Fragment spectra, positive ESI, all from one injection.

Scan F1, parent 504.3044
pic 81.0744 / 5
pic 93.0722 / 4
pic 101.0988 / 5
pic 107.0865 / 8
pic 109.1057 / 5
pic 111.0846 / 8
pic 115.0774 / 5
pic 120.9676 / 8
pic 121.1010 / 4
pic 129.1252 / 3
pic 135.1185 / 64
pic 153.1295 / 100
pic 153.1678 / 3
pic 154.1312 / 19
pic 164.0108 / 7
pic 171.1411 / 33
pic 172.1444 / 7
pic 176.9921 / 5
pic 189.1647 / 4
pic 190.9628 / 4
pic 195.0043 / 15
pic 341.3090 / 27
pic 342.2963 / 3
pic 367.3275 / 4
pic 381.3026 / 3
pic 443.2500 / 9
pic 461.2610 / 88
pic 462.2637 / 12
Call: Tentative composition C23H48NNaO7P+. This scan alone may not settle the call. Elutes at 442 s.

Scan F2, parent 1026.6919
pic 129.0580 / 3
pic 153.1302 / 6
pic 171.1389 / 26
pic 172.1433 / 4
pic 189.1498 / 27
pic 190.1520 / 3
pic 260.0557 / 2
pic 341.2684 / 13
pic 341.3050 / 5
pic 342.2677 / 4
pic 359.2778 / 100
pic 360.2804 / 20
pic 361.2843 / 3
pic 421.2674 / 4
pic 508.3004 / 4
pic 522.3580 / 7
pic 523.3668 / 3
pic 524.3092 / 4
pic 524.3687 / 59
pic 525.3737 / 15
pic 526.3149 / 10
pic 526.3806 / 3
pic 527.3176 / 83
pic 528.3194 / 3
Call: Tentative composition C52H100NO18+. This ion alone may not settle the call. Elutes at 444 s.

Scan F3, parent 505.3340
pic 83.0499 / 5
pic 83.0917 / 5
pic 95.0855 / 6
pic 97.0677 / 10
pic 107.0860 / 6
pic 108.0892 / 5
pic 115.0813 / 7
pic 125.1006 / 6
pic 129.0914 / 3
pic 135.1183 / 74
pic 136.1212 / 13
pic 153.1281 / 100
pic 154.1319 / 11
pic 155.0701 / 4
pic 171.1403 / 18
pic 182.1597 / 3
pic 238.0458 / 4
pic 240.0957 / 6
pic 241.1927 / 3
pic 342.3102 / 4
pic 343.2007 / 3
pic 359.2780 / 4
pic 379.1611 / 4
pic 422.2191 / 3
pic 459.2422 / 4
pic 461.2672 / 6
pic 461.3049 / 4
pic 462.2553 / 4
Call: Fragments with one fitting formula: 153.1281 C10H17O+, 107.0860 C8H11+, 95.0855 C7H11+, 83.0499 C5H7O+. Elutes at 446 s.

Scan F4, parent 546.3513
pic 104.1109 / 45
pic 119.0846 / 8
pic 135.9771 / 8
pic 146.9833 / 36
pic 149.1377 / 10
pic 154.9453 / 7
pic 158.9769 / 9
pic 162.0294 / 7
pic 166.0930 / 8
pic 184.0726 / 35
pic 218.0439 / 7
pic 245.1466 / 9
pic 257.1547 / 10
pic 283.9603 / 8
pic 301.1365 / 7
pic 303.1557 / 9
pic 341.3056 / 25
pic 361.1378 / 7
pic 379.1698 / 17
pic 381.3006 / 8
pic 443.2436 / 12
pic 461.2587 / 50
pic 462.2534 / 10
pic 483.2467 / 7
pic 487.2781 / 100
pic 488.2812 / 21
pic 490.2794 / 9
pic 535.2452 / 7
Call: Composition C26H54NNaO7P+; not identified further. Elutes at 446 s.

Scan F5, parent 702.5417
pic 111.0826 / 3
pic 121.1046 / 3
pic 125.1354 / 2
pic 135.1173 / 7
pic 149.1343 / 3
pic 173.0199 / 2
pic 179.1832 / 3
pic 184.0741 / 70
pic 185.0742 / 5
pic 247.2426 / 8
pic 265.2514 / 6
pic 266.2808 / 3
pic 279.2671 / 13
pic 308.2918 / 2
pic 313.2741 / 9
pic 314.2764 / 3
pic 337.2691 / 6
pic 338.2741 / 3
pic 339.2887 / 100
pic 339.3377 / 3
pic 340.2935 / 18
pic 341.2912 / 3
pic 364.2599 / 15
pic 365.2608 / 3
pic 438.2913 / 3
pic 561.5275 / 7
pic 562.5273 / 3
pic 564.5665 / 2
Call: Composition C39H77NO7P+; not identified further. This scan alone may not settle the call. Elutes at 448 s.

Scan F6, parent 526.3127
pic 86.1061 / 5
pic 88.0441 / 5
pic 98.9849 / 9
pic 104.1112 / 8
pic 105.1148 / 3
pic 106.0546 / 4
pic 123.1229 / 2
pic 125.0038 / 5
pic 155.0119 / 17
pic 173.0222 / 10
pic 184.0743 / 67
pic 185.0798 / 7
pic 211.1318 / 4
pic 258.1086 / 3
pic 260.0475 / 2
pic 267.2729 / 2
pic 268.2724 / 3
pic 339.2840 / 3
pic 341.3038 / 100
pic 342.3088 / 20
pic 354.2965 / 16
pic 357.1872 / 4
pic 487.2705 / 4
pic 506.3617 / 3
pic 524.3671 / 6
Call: Composition C24H49NO9P+; not identified further. This scan alone may not settle the call. Elutes at 449 s.

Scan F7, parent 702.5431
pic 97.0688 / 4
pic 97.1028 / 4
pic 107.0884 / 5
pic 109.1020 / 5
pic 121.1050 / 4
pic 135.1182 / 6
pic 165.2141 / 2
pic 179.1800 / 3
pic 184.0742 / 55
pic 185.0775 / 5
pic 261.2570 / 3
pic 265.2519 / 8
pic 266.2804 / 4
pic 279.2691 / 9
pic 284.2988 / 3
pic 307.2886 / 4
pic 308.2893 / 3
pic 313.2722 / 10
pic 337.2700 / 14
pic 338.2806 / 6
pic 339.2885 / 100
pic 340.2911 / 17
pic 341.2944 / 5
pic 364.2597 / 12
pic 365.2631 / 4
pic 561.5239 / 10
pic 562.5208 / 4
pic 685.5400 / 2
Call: Composition C39H77NO7P+; not identified further. This scan alone may not settle the call. Elutes at 449 s.

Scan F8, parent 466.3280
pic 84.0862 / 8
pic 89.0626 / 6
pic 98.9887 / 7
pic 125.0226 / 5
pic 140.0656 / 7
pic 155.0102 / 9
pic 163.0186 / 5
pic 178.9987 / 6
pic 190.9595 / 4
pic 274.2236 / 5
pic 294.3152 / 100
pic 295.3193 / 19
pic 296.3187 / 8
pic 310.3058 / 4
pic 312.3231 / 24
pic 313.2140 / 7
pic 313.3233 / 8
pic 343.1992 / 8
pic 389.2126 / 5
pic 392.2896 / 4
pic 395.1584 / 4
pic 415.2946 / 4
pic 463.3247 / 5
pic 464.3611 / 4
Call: A weak lead: LPE O-18:1, C23H48NO6P, [M+H]+. This scan alone may not settle the call. Confidence 0.69. Elutes at 449 s.
Annotated peaks: 313.2140 C14H34O5P+ | 294.3152 C20H40N+ | 155.0102 C3H8O5P+

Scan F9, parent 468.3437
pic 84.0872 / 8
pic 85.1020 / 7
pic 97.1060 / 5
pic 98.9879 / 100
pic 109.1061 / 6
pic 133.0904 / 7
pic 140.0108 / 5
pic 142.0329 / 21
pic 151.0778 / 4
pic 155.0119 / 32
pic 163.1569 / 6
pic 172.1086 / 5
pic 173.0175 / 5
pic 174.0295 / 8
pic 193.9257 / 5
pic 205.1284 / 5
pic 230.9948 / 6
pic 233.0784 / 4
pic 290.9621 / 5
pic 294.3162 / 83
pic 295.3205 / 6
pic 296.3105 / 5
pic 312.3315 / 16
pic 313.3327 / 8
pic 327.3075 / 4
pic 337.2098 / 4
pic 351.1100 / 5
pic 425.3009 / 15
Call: Composition C23H51NO6P+; not identified further. This scan alone may not settle the call. Confidence 0.94. Elutes at 450 s.
Annotated peaks: 294.3162 C20H40N+ | 140.0108 C2H7NO4P+ | 85.1020 C6H13+

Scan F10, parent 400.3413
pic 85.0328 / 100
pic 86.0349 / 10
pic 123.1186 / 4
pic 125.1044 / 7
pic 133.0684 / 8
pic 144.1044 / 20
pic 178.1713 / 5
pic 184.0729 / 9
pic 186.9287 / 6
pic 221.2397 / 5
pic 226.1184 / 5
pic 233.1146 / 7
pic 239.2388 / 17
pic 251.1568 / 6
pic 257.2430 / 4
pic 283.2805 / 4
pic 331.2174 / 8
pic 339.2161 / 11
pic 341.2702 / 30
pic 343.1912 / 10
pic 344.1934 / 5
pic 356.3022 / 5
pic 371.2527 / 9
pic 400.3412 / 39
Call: Composition C23H46NO4+; not identified further. This scan alone may not settle the call. Some main peaks are unassigned, so the spectrum may be mixed. Elutes at 450 s.

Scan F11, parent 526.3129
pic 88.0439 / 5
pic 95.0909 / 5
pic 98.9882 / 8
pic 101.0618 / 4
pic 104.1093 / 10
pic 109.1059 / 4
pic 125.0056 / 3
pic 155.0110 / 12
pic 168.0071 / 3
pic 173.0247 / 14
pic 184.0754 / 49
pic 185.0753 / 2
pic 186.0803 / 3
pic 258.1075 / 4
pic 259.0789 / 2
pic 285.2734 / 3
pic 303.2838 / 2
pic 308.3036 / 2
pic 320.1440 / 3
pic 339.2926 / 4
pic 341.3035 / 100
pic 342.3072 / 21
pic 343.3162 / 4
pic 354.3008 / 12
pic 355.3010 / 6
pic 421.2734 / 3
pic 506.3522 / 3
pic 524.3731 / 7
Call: Composition C24H49NO9P+; not identified further. This scan alone may not settle the call. Elutes at 451 s.

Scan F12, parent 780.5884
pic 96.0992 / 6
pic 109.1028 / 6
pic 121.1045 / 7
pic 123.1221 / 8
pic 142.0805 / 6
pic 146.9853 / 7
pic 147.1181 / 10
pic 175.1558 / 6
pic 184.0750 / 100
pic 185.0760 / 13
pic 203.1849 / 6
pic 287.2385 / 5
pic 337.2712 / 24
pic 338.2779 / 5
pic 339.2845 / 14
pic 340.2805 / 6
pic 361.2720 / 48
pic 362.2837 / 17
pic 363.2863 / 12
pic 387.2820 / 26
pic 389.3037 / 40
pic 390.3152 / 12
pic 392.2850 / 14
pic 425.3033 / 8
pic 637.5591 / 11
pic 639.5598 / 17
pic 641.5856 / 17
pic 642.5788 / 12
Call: Likely formula C45H82NO7P ([M+H]+, ion C45H83NO7P+). Elutes at 451 s.

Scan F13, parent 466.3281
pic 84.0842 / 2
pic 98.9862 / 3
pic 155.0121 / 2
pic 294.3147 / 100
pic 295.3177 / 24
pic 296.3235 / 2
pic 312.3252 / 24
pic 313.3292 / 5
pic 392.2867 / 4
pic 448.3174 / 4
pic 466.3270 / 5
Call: Composition C23H49NO6P+; not identified further. This scan alone may not settle the call. Elutes at 453 s.

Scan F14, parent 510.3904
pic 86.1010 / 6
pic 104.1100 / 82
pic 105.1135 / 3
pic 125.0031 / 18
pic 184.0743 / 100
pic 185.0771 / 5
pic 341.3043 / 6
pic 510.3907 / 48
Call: Composition C26H57NO6P+; not identified further. Class: Glycerophospholipids. This scan alone may not settle the call. Confidence 0.98. Elutes at 453 s.

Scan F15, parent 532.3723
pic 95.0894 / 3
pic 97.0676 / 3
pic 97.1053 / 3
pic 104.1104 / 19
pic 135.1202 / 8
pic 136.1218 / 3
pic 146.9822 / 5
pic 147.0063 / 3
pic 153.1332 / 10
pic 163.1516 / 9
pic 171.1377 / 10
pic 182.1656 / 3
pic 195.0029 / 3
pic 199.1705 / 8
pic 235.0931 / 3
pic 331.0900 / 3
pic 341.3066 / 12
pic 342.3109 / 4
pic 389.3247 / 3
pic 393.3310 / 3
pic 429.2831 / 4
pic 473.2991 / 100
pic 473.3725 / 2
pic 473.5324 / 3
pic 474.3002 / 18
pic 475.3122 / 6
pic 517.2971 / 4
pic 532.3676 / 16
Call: Composition C26H56NNaO6P+; not identified further. Elutes at 453 s.

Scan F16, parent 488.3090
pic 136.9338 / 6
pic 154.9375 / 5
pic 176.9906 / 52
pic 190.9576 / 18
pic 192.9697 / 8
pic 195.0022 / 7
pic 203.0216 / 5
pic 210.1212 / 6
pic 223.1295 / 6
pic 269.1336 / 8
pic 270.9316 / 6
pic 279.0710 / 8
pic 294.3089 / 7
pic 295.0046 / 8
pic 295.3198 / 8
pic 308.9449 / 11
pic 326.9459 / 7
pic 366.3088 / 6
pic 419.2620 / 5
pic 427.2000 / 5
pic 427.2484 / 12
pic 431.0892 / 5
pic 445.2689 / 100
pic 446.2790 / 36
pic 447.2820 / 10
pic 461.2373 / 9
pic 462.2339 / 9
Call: Probably LPE O-18:1, C23H48NO6P, as [M+Na]+. Confidence 0.75. Elutes at 456 s.
Annotated peaks: 445.2689 C21H43NaO6P+ (loss of C2H5N)

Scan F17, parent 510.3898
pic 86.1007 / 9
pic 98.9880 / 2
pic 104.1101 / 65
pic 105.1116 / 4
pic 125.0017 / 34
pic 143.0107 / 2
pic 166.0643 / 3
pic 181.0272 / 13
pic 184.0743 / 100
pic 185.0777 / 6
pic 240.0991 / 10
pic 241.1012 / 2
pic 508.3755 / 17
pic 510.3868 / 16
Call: Probably LPC O-18:0, C26H56NO6P, as [M+H]+. Elutes at 457 s.

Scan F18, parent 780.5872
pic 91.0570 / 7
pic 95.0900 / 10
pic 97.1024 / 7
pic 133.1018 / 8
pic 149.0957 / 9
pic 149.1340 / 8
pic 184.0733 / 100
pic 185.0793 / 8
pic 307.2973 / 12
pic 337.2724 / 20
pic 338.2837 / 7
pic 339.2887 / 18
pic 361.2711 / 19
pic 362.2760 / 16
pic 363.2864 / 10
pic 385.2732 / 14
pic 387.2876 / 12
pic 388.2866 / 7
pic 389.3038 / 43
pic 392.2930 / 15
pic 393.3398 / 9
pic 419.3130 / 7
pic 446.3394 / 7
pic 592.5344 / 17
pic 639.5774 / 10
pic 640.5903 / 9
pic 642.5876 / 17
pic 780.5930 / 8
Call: Tentative composition C45H83NO7P+. Elutes at 458 s.
Annotated peaks: 780.5930 C45H83NO7P+ precursor | 446.3394 C24H49NO4P+ | 392.2930 C20H43NO4P+ | 388.2866 C24H38NO3+ | 385.2732 C18H42O6P+ | 338.2837 C17H41NO3P+ | 149.0957 C10H13O+ | 133.1018 C10H13+ | 97.1024 C7H13+

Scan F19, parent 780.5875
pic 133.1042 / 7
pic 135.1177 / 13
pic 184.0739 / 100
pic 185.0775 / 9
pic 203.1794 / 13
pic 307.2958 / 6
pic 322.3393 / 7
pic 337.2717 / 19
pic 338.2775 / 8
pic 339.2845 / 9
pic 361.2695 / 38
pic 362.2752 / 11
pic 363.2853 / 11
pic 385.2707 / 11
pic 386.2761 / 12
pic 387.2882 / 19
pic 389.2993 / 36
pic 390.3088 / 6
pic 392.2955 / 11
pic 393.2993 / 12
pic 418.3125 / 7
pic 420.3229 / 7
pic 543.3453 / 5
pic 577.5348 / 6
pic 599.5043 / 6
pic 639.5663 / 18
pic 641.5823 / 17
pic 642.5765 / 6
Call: Tentative composition C45H83NO7P+. Class: Glycerophospholipids. Confidence 0.89. Elutes at 459 s.
Annotated peaks: 599.5043 C39H67O4+ | 543.3453 C29H52O7P+ | 418.3125 C29H40NO+ | 392.2955 C27H38NO+ | 203.1794 C15H23+ | 135.1177 C10H15+

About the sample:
Source: Homo sapiens
Instrument: maXis
Study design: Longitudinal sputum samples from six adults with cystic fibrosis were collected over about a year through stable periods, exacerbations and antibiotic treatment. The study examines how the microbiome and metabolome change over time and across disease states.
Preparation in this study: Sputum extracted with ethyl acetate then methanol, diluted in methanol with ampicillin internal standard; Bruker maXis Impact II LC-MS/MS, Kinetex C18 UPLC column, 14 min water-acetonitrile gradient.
Sample metadata: method: Bruker maXis Impact II, C18 reversed-phase LC-MS/MS; material: sputum; extract: ethyl acetate and methanol; clinical group: cystic fibrosis
Data set: Longitudinal CF Sputum Samples
Keywords: Cystic Fibrosis
MassIVE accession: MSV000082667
